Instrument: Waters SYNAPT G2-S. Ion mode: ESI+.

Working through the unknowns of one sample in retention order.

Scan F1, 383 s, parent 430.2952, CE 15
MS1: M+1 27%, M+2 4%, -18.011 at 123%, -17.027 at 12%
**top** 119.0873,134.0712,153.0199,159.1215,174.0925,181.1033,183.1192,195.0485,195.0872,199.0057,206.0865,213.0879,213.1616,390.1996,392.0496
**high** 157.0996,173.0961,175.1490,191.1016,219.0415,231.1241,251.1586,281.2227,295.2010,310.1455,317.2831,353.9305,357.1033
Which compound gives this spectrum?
Ion formula C26H40NO4+; adduct and structure open. A better scan would help confirm this. Some main peaks are unassigned, so the spectrum may be mixed.

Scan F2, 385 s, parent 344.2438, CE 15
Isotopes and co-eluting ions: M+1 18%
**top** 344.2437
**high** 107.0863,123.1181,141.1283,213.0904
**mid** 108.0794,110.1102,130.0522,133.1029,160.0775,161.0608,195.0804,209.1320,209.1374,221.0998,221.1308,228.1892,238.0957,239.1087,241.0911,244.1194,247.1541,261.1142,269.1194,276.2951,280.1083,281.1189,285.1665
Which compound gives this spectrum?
Fragments with one fitting formula: 123.1181 C9H15+, 107.0863 C8H11+.

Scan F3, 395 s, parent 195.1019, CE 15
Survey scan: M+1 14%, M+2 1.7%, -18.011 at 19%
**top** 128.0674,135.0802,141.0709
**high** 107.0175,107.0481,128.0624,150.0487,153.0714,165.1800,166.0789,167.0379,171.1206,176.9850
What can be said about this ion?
Mass differences fit 3 H2O to 141.0709, C2H4O2 to 135.0802.
